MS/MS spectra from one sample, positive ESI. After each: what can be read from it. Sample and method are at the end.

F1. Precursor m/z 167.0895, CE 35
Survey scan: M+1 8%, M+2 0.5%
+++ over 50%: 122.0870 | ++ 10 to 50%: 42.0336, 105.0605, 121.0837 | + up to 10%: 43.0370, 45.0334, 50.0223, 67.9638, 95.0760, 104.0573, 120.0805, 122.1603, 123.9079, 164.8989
The ion is C9H12NO2+. The selected precursor is its M+1 isotope peak. RT = 394 s

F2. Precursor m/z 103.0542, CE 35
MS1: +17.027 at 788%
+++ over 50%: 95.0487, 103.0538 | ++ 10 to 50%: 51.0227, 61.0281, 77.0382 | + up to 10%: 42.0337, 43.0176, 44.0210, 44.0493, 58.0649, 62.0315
Low-mass fragments fit 77.0382 C6H5+, 51.0227 C4H3+. No formula scored well. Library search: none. RT = 394 s

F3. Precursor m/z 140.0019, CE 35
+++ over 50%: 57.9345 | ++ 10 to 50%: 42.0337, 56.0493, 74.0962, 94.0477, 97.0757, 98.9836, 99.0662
Low-mass fragments fit 42.0337 C2H4N+. No formula scored well. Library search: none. RT = 394 s

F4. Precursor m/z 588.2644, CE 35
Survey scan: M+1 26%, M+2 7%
+++ over 50%: 86.0960 [C5H12N+], 132.1014 [C6H14NO2+] | ++ 10 to 50%: 87.0994, 133.1047 | + up to 10%: 232.0020, 378.0836
Best ion formula, uncertain: C27H42NO13+. This scan alone may not settle the call. RT = 396 s

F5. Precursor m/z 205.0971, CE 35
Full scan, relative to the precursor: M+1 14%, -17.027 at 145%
+++ over 50%: 118.0647 [C8H8N+], 146.0597 [C9H8NO+] | ++ 10 to 50%: 115.0539 [C9H7+], 132.0804 [C9H10N+], 144.0803 [C10H10N+], 177.1694, 188.0699 [C11H10NO2+] | + up to 10%: 57.0223, 57.0470, 119.9741, 193.1062
C11H13N2O2+; most likely C11H12N2O2 as [M+H]+. No structure assigned. Class: Indoles and derivatives. RT = 396 s.
Candidates for C11H12N2O2 [M+H]+, with the chance of each: Tryptophan, NC(Cc1c[nH]c2ccccc12)C(=O)O, p=30% | other, p=70%

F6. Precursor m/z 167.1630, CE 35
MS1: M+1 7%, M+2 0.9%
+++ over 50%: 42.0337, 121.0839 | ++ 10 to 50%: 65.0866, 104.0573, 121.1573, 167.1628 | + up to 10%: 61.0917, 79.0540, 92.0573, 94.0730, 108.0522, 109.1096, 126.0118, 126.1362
Neutral losses: CH2O2 to 121.1573. No formula scored well. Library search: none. RT = 397 s

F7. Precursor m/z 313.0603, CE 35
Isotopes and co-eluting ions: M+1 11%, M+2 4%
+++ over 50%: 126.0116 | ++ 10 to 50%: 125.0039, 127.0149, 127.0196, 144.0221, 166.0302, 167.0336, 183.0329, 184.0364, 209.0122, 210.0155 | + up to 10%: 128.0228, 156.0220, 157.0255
No formula scored well. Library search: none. RT = 397 s

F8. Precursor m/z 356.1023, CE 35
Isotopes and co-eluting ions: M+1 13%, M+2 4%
+++ over 50%: 126.0116 [C4H4N3S+], 127.0195 [C4H5N3S+•] | ++ 10 to 50%: 127.0149, 128.0227, 166.0303 [C6H6N4S+•], 167.0336 [C8H7O4+], 171.0330 [C5H7N4OS+], 183.0330 [C6H7N4OS+], 184.0362 [C8H8O5+•], 209.0121 [C7H5N4O2S+], 210.0190 [C7H6N4O2S+•], 211.0232, 228.0260, 314.0622
[M+H]+ of C13H17N5O5S; best candidate, uncertain: CC1NC(=O)C1NC(=O)C(=NOC(C)(C)C(=O)O)c1csc(N)n1. RT = 398 s.
Candidates for C13H17N5O5S [M+H]+, with the chance of each: CC1NC(=O)C1NC(=O)C(=NOC(C)(C)C(=O)O)c1csc(N)n1, p=51% | CC1C(NC(=O)C(=N)c2csc(N)n2)C(=O)N1OC(=O)C(C)(C)O, p=10% | other, p=39%

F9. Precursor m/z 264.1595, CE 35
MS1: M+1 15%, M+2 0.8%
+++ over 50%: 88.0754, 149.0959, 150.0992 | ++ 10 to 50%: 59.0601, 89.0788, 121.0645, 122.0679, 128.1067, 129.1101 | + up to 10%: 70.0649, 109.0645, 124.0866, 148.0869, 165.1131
C15H22NO3+; most likely C15H21NO3 as [M+H]+. No structure assigned. Much of the strong signal is not assigned to this ion. RT = 398 s

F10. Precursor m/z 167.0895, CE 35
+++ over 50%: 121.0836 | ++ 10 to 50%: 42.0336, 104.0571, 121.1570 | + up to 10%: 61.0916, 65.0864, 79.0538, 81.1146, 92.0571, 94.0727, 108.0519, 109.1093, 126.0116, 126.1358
The ion is C9H12NO2+. The selected precursor is its M+1 isotope peak. The spectrum may be mixed. RT = 399 s

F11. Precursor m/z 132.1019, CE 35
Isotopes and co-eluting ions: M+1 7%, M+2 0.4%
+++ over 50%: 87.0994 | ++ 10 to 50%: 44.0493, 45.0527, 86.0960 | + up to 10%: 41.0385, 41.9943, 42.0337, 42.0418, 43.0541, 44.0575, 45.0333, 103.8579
The ion is C6H14NO2+. Much of the strong signal is not assigned to this ion. RT = 399 s

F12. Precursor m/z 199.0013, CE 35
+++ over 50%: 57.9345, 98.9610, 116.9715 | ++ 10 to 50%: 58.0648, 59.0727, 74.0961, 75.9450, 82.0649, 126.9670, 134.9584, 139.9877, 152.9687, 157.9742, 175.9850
Reads as inorganic or metal-containing ion. RT = 401 s

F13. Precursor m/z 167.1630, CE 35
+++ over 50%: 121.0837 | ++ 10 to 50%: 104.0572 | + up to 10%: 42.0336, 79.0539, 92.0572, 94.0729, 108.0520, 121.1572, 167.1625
No formula scored well. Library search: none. The spectrum may be mixed. RT = 401 s

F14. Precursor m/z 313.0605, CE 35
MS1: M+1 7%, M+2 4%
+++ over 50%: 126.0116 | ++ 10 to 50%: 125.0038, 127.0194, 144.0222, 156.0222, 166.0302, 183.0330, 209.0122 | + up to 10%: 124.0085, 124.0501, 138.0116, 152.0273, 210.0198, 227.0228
Low-mass fragments fit 124.0501 C5H6N3O+. Tentative formulas, best first: C11H13N4O5S+, score 0.47. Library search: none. RT = 402 s

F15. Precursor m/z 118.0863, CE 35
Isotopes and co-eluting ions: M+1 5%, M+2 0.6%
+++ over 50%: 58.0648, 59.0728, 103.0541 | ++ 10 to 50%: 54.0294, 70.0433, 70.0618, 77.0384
The ion is C5H12NO2+. Much of the strong signal is not assigned to this ion. RT = 402 s

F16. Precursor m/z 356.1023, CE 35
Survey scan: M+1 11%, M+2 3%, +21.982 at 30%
+++ over 50%: 126.0116 [C4H4N3S+], 127.0195 [C4H5N3S+•], 183.0331 [C6H7N4OS+], 210.0200 [C7H6N4O2S+•] | ++ 10 to 50%: 144.0222 [C4H6N3OS+], 156.0223 [C5H6N3OS+], 166.0303 [C6H6N4S+•], 182.0253 [C6H6N4OS+•], 209.0122 [C7H5N4O2S+], 227.0231 [C7H7N4O3S+], 253.1039 [C11H15N3O4+•], 270.0648 [C9H12N5O3S+], 313.0598 [C11H13N4O5S+] | + up to 10%: 171.0330 [C5H7N4OS+]
[M+H]+ of C13H17N5O5S; best candidate, uncertain: CC1NC(=O)C1NC(=O)C(=NOC(C)(C)C(=O)O)c1csc(N)n1. Class: Lactams. RT = 403 s.
Candidates for C13H17N5O5S [M+H]+, with the chance of each: CC1NC(=O)C1NC(=O)C(=NOC(C)(C)C(=O)O)c1csc(N)n1, p=68% | other, p=32%

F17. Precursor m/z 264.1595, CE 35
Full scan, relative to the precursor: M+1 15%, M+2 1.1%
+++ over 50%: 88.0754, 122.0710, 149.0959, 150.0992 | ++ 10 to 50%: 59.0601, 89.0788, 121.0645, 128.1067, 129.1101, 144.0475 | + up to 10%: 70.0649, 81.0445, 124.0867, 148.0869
C15H22NO3+; most likely C15H21NO3 as [M+H]+. No structure assigned. Much of the strong signal is not assigned to this ion. RT = 404 s

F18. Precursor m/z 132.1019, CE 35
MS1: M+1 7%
+++ over 50%: 86.0961 [C5H12N+] | ++ 10 to 50%: 41.0384 [C3H5+], 44.0493 [C2H6N+], 69.0695 [C5H9+] | + up to 10%: 43.0540, 57.0570
[M+H]+ of C6H13NO2; probably Leucine, CC(C)CC(N)C(=O)O or a near isomer. Class: Carboxylic acids and derivatives. RT = 404 s.
Candidates for C6H13NO2 [M+H]+, with the chance of each: Leucine, CC(C)CC(N)C(=O)O, p=41% | other, p=59%

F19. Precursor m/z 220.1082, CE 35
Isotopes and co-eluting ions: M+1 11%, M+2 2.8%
+++ over 50%: 59.0601 [C2H7N2+], 91.0538 [C7H7+], 119.0486 [C8H7O+], 123.0436 [C7H7O2+], 136.0752 [C8H10NO+] | ++ 10 to 50%: 42.0336 [C2H4N+], 73.0280 [C3H5O2+], 95.0487 [C6H7O+], 98.9749, 99.0549 [C4H7N2O+], 107.0487 [C7H7O+], 116.9854, 147.0434 [C9H7O2+], 165.0540
Best ion formula, uncertain: C11H14N3O2+. RT = 405 s.
Candidates for C11H13N3O2 [M+H]+, with the chance of each: 2-amino-N-(cyanomethyl)-3-(4-hydroxyphenyl)propanamide, N#CCNC(=O)C(N)Cc1ccc(O)cc1, p=13% | other, p=87%

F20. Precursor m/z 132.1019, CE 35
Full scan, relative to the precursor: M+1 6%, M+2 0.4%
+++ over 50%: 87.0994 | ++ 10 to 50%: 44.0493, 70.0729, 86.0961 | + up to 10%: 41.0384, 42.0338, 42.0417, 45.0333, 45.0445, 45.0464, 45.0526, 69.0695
The ion is C6H14NO2+. Much of the strong signal is not assigned to this ion. RT = 405 s

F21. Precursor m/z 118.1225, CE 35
+++ over 50%: 58.0649 [C3H8N+], 59.0727 | + up to 10%: 72.0805, 86.0961 [C5H12N+]
C6H16NO+; most likely C6H15NO as [M+H]+. No structure assigned. The spectrum may be mixed. RT = 405 s.
Candidates for C6H16NO [M]+, with the chance of each: 2-methylcholine, CC(O)C[N+](C)(C)C, p=12% | 3-hydroxypropyl(trimethyl)azanium, C[N+](C)(C)CCCO, p=4% | other, p=84%

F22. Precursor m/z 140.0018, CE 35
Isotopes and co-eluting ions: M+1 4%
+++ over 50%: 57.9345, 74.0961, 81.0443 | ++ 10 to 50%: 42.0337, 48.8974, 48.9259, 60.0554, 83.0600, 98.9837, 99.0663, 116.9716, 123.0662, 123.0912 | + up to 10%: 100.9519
Reads as inorganic or metal-containing ion. This scan alone may not settle the call. RT = 405 s

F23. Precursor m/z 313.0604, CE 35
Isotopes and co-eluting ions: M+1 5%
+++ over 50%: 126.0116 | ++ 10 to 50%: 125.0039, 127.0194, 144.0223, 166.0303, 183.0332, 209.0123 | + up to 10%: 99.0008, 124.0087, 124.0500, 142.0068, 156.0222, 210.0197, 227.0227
Tentative formulas, best first: C11H13N4O5S+, score 0.65. If right, neutral C11H12N4O5S, [M+H]+. Assuming C11H13N4O5S+: assigned ions: 227.0227 C7H7N4O3S+, 209.0123 C7H5N4O2S+, 183.0332 C6H7N4OS+, 156.0222 C5H6N3OS+, 144.0223 C4H6N3OS+, 142.0068 C4H4N3OS+, 126.0116 C4H4N3S+, 124.0500 C5H6N3O+, 99.0008 C3H3N2S+. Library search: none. RT = 407 s

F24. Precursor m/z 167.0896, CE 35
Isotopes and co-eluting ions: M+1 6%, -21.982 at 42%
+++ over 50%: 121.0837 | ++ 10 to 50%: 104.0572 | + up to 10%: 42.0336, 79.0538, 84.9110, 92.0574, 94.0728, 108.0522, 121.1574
The ion is C9H12NO2+. The selected precursor is its M+1 isotope peak. RT = 408 s

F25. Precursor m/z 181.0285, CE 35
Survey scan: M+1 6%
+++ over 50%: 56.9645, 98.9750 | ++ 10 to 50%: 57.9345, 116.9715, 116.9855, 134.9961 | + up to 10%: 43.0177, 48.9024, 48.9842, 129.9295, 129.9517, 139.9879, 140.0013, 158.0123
Reads as inorganic or metal-containing ion. RT = 409 s

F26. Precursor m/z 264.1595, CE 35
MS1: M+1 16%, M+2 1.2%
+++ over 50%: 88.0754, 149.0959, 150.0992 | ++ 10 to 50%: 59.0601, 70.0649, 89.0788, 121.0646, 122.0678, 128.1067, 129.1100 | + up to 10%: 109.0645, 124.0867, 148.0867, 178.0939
C15H22NO3+; most likely C15H21NO3 as [M+H]+. No structure assigned. Much of the strong signal is not assigned to this ion. RT = 409 s

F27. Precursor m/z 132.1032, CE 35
+++ over 50%: 86.0961 [C5H12N+] | ++ 10 to 50%: 44.0493 [C2H6N+], 69.0695 [C5H9+] | + up to 10%: 41.0384 [C3H5+], 43.0541 [C3H7+], 43.9321, 57.0571, 91.0538
C6H14NO2+; most likely C6H13NO2 as [M+H]+. No structure assigned. RT = 410 s

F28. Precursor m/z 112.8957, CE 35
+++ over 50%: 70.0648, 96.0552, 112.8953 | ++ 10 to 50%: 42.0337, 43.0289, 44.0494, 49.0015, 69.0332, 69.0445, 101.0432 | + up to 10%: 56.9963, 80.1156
No formula scored well. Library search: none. RT = 410 s

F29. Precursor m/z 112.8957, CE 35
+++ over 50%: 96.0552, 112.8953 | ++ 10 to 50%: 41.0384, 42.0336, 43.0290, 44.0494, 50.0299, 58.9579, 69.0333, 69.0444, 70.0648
No formula scored well. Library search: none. RT = 416 s

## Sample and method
Organism or sample type: Homo sapiens
Acquired on: Thermo Orbitrap Fusion Lumos Tribrid
Material: bone marrow serum
Method: HILIC positive
Clinical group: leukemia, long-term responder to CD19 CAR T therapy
Time: day 28 after CAR T infusion
Treatment: CD19 CAR T cell therapy
Sample: sample source: Bone marrow serum
Dataset: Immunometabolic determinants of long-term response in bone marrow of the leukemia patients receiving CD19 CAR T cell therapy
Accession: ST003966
